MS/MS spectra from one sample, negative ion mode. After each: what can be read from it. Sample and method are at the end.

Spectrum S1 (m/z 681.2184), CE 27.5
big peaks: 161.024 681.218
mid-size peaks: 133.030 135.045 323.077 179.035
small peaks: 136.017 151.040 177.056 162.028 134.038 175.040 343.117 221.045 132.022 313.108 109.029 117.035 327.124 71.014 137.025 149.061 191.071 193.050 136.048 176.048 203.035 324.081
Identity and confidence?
Tentatively COc1cc(C2OCC3C(c4ccc(OC5OC(COC(=O)C=Cc6ccc(O)c(O)c6)C(O)C(O)C5O)c(OC)c4)OCC23)ccc1O or a related isomer (C35H38O14, [M-H]-). Class: Lignan glycosides.
Peak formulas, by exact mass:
681.218 = C35H37O14- (precursor)
323.077 = C15H15O8-
179.035 = C9H7O4-
161.024 = C9H5O3-
151.040 = C8H7O3-
136.017 = C7H4O3-•
135.045 = C8H7O2-
133.030 = C8H5O2-
Ranked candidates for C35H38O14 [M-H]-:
COc1cc(C2OCC3C(c4ccc(OC5OC(COC(=O)C=Cc6ccc(O)c(O)c6)C(O)C(O)C5O)c(OC)c4)OCC23)ccc1O, p=0.11
other, p=0.89

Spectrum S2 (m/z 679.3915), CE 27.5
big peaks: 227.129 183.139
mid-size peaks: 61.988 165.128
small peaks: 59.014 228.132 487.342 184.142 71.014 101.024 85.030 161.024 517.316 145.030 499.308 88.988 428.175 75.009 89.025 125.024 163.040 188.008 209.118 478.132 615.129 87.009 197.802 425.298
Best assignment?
Low-mass fragments fit 165.128 C11H17O-, 59.014 C2H3O2-.

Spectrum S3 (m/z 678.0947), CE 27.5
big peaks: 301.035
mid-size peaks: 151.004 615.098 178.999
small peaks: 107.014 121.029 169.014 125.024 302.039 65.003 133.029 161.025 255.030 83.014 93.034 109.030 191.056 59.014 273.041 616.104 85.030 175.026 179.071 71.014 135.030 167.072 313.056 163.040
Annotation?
Tentative formulas, best first: C28H24NO19- (score 0.90, explains 94%). Top candidate: [M-H]- of C28H25NO19. Assuming C28H24NO19-: peaks explained: 301.035 C15H9O7-, 121.029 C7H5O2-.

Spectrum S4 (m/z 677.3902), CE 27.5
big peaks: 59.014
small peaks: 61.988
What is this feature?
Tentative composition C37H57O11-.
Peak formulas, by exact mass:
59.014 = C2H3O2-

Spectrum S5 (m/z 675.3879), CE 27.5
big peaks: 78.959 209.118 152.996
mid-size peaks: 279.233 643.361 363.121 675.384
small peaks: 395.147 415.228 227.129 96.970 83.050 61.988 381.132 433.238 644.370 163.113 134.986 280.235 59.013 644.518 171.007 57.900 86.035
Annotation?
Tentative composition C34H60O11P-.
Peak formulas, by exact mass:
675.384 = C34H60O11P- (precursor)
643.361 = C33H56O10P- (CH4O lost)
433.238 = C21H38O7P-
415.228 = C21H36O6P-
395.147 = C16H28O9P-
381.132 = C15H26O9P-
363.121 = C15H24O8P-
279.233 = C18H31O2-
227.129 = C12H19O4-
209.118 = C12H17O3-
152.996 = C3H6O5P-
96.970 = H2O4P-
83.050 = C5H7O-
78.959 = O3P-

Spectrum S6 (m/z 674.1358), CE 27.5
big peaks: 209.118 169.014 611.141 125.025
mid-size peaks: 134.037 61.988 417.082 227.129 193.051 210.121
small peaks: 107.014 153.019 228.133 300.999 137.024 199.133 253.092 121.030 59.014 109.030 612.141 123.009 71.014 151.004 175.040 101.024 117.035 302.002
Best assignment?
Tentative composition C30H28NO17-.
Peak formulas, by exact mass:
417.082 = C20H17O10-
227.129 = C12H19O4-
209.118 = C12H17O3-
193.051 = C10H9O4-
175.040 = C10H7O3-
169.014 = C7H5O5-
153.019 = C7H5O4-
137.024 = C7H5O3-
134.037 = C8H6O2-•
125.025 = C6H5O3-
121.030 = C7H5O2-
117.035 = C8H5O-
109.030 = C6H5O2-
101.024 = C4H5O3-
71.014 = C3H3O2-
59.014 = C2H3O2-

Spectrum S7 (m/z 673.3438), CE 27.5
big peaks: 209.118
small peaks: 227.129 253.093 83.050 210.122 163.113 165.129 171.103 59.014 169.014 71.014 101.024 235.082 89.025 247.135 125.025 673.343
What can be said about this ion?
Probably MGDG 24:4;O4, C33H54O14, as [M-H]-.
Peak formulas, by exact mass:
673.343 = C33H53O14- (precursor)
253.093 = C9H17O8-
227.129 = C12H19O4-
209.118 = C12H17O3-
83.050 = C5H7O-

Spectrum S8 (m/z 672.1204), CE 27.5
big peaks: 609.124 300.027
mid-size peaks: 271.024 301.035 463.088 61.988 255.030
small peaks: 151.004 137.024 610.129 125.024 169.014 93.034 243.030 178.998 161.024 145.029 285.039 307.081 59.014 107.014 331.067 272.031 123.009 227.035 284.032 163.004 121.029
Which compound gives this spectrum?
Low-mass fragments fit 137.024 C7H5O3-, 125.024 C6H5O3-, 93.034 C6H5O-.

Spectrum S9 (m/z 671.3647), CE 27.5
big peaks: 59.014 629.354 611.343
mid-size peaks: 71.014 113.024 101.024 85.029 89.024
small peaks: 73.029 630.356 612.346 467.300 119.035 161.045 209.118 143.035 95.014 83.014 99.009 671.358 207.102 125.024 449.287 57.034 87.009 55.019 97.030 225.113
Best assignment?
Tentative composition C34H55O13-.
Peak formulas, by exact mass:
671.358 = C34H55O13- (precursor)
629.354 = C32H53O12- (C2H2O lost)
611.343 = C32H51O11- (C2H4O2 lost)
209.118 = C12H17O3-
207.102 = C12H15O3-
161.045 = C6H9O5-
143.035 = C6H7O4-
125.024 = C6H5O3-
119.035 = C4H7O4-
113.024 = C5H5O3-
101.024 = C4H5O3-
99.009 = C4H3O3-
95.014 = C5H3O2-
89.024 = C3H5O3-
85.029 = C4H5O2-
83.014 = C4H3O2-
73.029 = C3H5O2-
71.014 = C3H3O2-
59.014 = C2H3O2-

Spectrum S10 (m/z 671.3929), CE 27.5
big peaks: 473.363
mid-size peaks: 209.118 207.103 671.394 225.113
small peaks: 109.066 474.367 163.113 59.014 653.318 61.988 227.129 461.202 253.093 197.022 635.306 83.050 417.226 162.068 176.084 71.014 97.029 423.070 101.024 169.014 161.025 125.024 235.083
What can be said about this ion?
Tentative formulas, best first: C37H55N2O9- (score 0.10, explains 83%). Low-mass fragments fit 163.113 C11H15O-, 109.066 C7H9O-, 59.014 C2H3O2-.

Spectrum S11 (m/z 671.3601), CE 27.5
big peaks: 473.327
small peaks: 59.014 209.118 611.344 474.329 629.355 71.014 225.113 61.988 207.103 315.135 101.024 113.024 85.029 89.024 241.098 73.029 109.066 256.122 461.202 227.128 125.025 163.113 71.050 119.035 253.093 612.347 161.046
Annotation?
Low-mass fragments fit 71.014 C3H3O2-, 59.014 C2H3O2-.

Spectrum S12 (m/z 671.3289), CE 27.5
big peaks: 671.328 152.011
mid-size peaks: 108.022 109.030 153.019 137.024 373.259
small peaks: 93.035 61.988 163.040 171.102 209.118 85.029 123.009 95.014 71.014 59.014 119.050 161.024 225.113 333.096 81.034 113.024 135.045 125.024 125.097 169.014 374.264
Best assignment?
Low-mass fragments fit 109.030 C6H5O2-, 93.035 C6H5O-.

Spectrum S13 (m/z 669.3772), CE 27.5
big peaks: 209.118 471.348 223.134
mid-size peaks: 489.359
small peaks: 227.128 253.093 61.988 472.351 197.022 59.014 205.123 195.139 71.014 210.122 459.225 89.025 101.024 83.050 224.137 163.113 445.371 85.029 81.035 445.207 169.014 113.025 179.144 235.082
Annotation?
Low-mass fragments fit 71.014 C3H3O2-, 59.014 C2H3O2-.

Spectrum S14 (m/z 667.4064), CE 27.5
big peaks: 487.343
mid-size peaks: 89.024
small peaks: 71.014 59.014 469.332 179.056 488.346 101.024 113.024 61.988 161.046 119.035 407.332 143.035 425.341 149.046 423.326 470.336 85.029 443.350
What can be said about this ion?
Tentative composition C36H59O11-.
Peak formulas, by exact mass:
487.343 = C30H47O5-
469.332 = C30H45O4-
179.056 = C6H11O6-
113.024 = C5H5O3-
101.024 = C4H5O3-
89.024 = C3H5O3-
71.014 = C3H3O2-
59.014 = C2H3O2-

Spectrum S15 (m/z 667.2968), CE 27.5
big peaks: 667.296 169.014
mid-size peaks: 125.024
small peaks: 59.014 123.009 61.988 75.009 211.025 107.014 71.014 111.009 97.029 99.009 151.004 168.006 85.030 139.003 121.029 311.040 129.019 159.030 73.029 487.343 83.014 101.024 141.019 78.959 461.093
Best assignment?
Tentative composition C33H47O14-.
Peak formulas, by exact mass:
667.296 = C33H47O14- (precursor)
461.093 = C18H21O14-
211.025 = C9H7O6-
169.014 = C7H5O5-
159.030 = C6H7O5-
141.019 = C6H5O4-
129.019 = C5H5O4-
125.024 = C6H5O3-
121.029 = C7H5O2-
111.009 = C5H3O3-
101.024 = C4H5O3-
99.009 = C4H3O3-
97.029 = C5H5O2-
85.030 = C4H5O2-
83.014 = C4H3O2-
75.009 = C2H3O3-
73.029 = C3H5O2-
71.014 = C3H3O2-
59.014 = C2H3O2-

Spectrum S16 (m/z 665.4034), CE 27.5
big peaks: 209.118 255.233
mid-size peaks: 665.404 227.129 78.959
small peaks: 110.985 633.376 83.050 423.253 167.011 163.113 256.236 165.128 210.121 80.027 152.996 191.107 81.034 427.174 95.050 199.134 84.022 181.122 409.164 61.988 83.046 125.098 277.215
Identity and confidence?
Tentative formulas, best first: C33H62O11P- (score 0.86, explains 89%). Top candidate: [M-H]- of C33H63O11P. Assuming C33H62O11P-: peaks explained: 633.376 C32H58O10P-, 423.253 C20H40O7P-, 255.233 C16H31O2-, 227.129 C12H19O4-, 209.118 C12H17O3-, 167.011 C4H8O5P-, 163.113 C11H15O-, 110.985 CH4O4P-, 83.050 C5H7O-, 78.959 O3P-.

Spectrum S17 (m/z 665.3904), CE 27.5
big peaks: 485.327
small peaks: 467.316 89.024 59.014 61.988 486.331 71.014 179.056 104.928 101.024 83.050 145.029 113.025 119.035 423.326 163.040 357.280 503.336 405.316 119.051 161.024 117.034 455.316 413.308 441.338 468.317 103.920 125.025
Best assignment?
Tentative composition C36H57O11-.
Peak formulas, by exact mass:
485.327 = C30H45O5-
467.316 = C30H43O4-
179.056 = C6H11O6-
101.024 = C4H5O3-
89.024 = C3H5O3-
71.014 = C3H3O2-
59.014 = C2H3O2-

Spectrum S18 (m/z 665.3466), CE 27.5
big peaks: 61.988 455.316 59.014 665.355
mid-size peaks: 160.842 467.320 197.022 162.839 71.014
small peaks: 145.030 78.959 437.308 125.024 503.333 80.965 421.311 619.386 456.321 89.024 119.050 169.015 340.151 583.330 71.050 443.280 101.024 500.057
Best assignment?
Low-mass fragments fit 125.024 C6H5O3-, 89.024 C3H5O3-, 71.050 C4H7O-, 71.014 C3H3O2-, 59.014 C2H3O2-.

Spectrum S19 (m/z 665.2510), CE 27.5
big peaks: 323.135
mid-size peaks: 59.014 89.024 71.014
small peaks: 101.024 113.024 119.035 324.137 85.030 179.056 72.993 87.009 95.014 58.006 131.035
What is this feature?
Tentative formulas, best first: C25H45O20- (score 0.87, explains 97%); C38H37N2O9- (score 0.11, explains 97%). Assuming C25H45O20-: peaks explained: 323.135 C13H23O9-, 119.035 C4H7O4-, 113.024 C5H5O3-, 101.024 C4H5O3-, 89.024 C3H5O3-, 85.030 C4H5O2-, 71.014 C3H3O2-, 59.014 C2H3O2-.

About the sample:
Organism listed for the study: Rosa multiflora
Mass spectrometer: Q Exactive
Dataset: Reference metabolome of Rosa multiflora, several tissues, redundant spectra removed
